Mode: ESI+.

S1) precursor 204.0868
204.0863 <16> [precursor] 186.0768 <13> [C8H12NO4+ loss of H2O] 168.0656 <9> [C8H10NO3+ loss of 2 H2O] 162.0764 <6> [C6H12NO4+ loss of C2H2O] 158.1180 <6> 144.0656 <27> [C6H10NO3+ loss of C2H4O2]
138.0550 <65> [C7H8NO2+ loss of CH6O3] 131.9743 <18> 126.0550 <54> [C6H8NO2+ loss of C2H6O3] 113.9637 <100> 109.0286 <4> [C6H5O2+ loss of C2H9NO3] 105.0703 <5>
98.0600 <14> [C5H8NO+] 97.0286 <7> [C5H5O2+] 96.0444 <17> [C5H6NO+] 91.0544 <7> [C7H7+] 90.9476 <9> 86.0964 <8> [C5H12N+]
84.0444 <52> [C4H6NO+] 81.0337 <5> [C5H5O+] 80.0497 <4> [C5H6N+] 72.9372 <45> 72.0809 <5> [C4H10N+] 69.0338 <6> [C4H5O+]
60.0446 <10> [C2H6NO+]
-> The ion is C8H14NO5+. Class: Organooxygen compounds. (p = 1.00). Elutes at 0.1 min.

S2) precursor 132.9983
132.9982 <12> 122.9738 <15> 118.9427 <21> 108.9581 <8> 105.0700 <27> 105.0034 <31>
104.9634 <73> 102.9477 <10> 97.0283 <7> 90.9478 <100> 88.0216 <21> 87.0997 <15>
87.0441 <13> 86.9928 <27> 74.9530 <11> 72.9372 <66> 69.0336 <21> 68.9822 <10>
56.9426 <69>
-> Reads as inorganic or metal-containing ion. (p = 0.80). Elutes at 0.3 min.

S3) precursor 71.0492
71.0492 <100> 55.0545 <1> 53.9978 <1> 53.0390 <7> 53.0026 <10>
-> C4H7O+; most likely C4H6O as [M+H]+. No structure assigned. Elutes at 0.1 min.

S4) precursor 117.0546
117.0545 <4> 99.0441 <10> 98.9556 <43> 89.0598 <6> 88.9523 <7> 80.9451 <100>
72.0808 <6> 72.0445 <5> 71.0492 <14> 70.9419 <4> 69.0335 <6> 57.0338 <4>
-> The ion is C5H9O3+. Elutes at 0.2 min.

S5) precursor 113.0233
113.0234 <79> [precursor] 96.0080 <11> 95.0855 <10> 95.0492 <13> 95.0127 <14> [C5H3O2+ loss of H2O] 71.0492 <6>
70.0288 <19> 69.0336 <100> [C4H5O+ loss of CO2] 68.0496 <6> 67.0544 <28> 67.0180 <4> [C4H3O+ loss of CH2O2] 57.0338 <10> [C3H5O+ loss of C2O2]
53.0026 <4> [C3HO+ loss of C2H4O2]
-> Tentatively 3-Furoic acid, O=C(O)c1ccoc1 or a related isomer (C5H4O3, [M+H]+). (p = 0.64). Elutes at 0.2 min.
Chance of each structure for C5H4O3 [M+H]+: 3-Furoic acid, O=C(O)c1ccoc1: 0.44; 5-hydroxypyran-2-one, O=c1ccc(O)co1: 0.05; 6-hydroxypyran-2-one, O=c1cccc(O)o1: 0.03; other: 0.48

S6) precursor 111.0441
111.0441 <100> [precursor] 95.0492 <2> 94.0287 <17> 93.0699 <13> 93.0447 <5> 93.0335 <8> [C6H5O+ loss of H2O]
91.0543 <6> 84.0445 <3> 83.0854 <2> 83.0603 <16> 83.0491 <41> [C5H7O+ loss of CO] 81.0699 <2>
69.0700 <17> 69.0449 <2> 69.0335 <2> [C4H5O+ loss of C2H2O] 68.0496 <15> 67.0544 <8> [C5H7+ loss of CO2] 65.0388 <11> [C5H5+ loss of CH2O2]
56.0498 <3> 55.0546 <37> [C4H7+ loss of C2O2] 55.0182 <7> [C3H3O+ loss of C3H4O] 53.0389 <3> [C4H5+ loss of C2H2O2]
-> C6H7O2+; most likely C6H6O2 as [M+H]+. No structure assigned. (p = 0.84). Elutes at 0.2 min.
Chance of each structure: Hydroquinone, Oc1ccc(O)cc1 as [M+H]+: 0.19; 6-hydroxyhex-4-ynoic acid, O=C(O)CCC#CCO as [M+H-H2O]+: 0.04; other: 0.77

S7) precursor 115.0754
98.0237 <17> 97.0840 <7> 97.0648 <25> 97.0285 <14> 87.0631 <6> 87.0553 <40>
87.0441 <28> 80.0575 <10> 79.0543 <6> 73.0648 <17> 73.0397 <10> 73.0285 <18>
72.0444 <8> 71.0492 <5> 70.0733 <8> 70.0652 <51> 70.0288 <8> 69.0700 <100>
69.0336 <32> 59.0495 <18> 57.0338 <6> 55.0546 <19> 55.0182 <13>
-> Losses from the precursor: H2O to 97.0648, C2H4 to 87.0441, CH2O2 to 69.0700, C2H6O to 69.0336. By mass alone: 97.0648 C6H9O+, 87.0553 C3H7N2O+, 87.0441 C4H7O2+, 73.0648 C4H9O+, 73.0397 C2H5N2O+, 73.0285 C3H5O2+, 72.0444 C3H6NO+, 71.0492 C4H7O+, 70.0652 C4H8N+, 70.0288 C3H4NO+, 69.0700 C5H9+, 69.0336 C4H5O+, 59.0495 C3H7O+, 57.0338 C3H5O+, 55.0546 C4H7+, 55.0182 C3H3O+. Often a marker: 70.0652 (proline immonium); isomers are possible. Elutes at 0.1 min.

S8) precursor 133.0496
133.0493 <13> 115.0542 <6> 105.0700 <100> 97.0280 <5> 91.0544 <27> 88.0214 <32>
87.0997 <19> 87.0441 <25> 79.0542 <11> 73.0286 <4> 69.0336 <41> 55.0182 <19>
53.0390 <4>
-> Ion formula probably C5H9O4+. Elutes at 0.1 min.

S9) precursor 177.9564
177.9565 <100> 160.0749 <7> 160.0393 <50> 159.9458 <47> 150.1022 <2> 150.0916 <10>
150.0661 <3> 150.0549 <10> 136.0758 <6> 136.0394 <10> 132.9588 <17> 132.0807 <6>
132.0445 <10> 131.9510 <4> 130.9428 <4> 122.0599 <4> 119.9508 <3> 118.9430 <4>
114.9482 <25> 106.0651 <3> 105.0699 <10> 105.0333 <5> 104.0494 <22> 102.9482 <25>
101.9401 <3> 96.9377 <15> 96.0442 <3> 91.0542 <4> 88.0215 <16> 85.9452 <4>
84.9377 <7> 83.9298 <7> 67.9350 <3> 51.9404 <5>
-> Probably not a sample metabolite as such: iron adduct ion, FeC3H6O5+. (p = 0.88). Elutes at 0.1 min.

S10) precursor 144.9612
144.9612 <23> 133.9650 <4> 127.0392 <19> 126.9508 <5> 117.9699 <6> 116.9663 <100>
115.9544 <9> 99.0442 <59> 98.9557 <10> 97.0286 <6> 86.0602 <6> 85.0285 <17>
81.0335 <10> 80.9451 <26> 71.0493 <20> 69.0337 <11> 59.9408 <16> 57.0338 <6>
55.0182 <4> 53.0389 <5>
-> Losses from the precursor: CO to 116.9663, CH2O2 to 98.9557, CH2O2 + H2O to 80.9451. Elutes at 0.2 min.

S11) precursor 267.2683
267.2666 <10> [precursor] 249.1848 <9> 137.1326 <6> [C10H17+] 123.1169 <22> [C9H15+] 111.1171 <5> [C8H15+] 109.1013 <40> [C8H13+]
99.0805 <10> [C6H11O+] 97.1014 <32> [C7H13+] 95.0856 <100> [C7H11+] 93.0699 <9> [C7H9+] 91.0545 <4> 85.0648 <5> [C5H9O+]
83.0856 <33> [C6H11+] 81.0700 <87> [C6H9+] 79.0543 <9> [C6H7+] 71.0855 <19> [C5H11+] 71.0492 <10> [C4H7O+] 69.0700 <33> [C5H9+]
67.0544 <62> [C5H7+] 57.0702 <27> [C4H9+] 55.0546 <33> [C4H7+]
-> The ion is C18H35O+. Class: Fatty Acyls. (p = 1.00). Elutes at 0.1 min.

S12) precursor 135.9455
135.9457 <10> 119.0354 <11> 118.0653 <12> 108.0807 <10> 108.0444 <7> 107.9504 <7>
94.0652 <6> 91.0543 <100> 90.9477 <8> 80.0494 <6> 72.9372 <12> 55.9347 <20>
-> Not annotated. Elutes at 0.2 min.

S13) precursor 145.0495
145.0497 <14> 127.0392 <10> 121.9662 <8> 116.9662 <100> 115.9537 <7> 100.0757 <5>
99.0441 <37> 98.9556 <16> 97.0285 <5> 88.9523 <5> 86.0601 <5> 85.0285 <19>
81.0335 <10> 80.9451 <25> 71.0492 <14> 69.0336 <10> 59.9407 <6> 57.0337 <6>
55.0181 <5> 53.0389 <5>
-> The ion is C6H9O4+. Some main peaks are unassigned, so the spectrum may be mixed. Elutes at 0.2 min.

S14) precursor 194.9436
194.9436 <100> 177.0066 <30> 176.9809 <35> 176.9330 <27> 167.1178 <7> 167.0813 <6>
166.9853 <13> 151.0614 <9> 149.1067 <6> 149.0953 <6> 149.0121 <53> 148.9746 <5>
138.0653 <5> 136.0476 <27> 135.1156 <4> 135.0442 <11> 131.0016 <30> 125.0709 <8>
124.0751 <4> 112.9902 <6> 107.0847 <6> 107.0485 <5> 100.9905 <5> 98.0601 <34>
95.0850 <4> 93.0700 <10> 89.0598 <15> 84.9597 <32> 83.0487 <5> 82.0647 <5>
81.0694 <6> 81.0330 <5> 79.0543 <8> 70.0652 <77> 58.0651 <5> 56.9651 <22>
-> Losses from the precursor: H2O to 176.9330. Elutes at 0.3 min.

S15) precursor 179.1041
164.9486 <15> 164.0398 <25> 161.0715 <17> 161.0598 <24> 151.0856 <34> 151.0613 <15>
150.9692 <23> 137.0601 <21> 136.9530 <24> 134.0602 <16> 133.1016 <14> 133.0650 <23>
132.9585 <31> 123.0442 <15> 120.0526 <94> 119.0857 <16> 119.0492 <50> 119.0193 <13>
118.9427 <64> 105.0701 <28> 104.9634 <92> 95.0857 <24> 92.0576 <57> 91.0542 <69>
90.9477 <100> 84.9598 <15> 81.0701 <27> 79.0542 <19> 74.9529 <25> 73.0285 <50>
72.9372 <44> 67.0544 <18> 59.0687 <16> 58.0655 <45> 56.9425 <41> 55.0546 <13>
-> The ion is C9H16NaO2+. This ion alone may not settle the call. Some main peaks are unassigned, so the spectrum may be mixed. Elutes at 0.3 min.

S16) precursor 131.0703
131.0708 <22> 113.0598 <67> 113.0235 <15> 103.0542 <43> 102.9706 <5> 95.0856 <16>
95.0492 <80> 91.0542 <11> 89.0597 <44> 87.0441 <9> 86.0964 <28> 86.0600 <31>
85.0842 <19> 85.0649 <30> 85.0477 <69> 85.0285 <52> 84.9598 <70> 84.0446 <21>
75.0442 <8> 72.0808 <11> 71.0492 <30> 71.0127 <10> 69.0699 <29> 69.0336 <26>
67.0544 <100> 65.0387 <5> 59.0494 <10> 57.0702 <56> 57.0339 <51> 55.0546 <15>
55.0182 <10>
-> Losses from the precursor: H2O to 113.0598, 2 H2O to 95.0492, CH2O2 + H2O to 67.0544, C2H2O3 to 57.0702. By mass alone: 113.0598 C6H9O2+, 89.0597 C4H9O2+, 87.0441 C4H7O2+, 86.0600 C4H8NO+, 85.0649 C5H9O+, 85.0285 C4H5O2+, 84.0446 C4H6NO+, 75.0442 C3H7O2+, 71.0492 C4H7O+, 71.0127 C3H3O2+, 69.0699 C5H9+, 69.0336 C4H5O+, 67.0544 C5H7+, 59.0494 C3H7O+, 57.0702 C4H9+, 57.0339 C3H5O+, 55.0546 C4H7+, 55.0182 C3H3O+. Often a marker: 89.0597 (polyethylene glycol unit), 84.0446 (glutamate or glutamine fragment); isomers are possible. Elutes at 0.2 min.

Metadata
Mass spectrometer: Q Exactive
Run type: blank
Method: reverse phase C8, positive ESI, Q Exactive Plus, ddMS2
Title: Mice GIMap Large-Intestine Positive
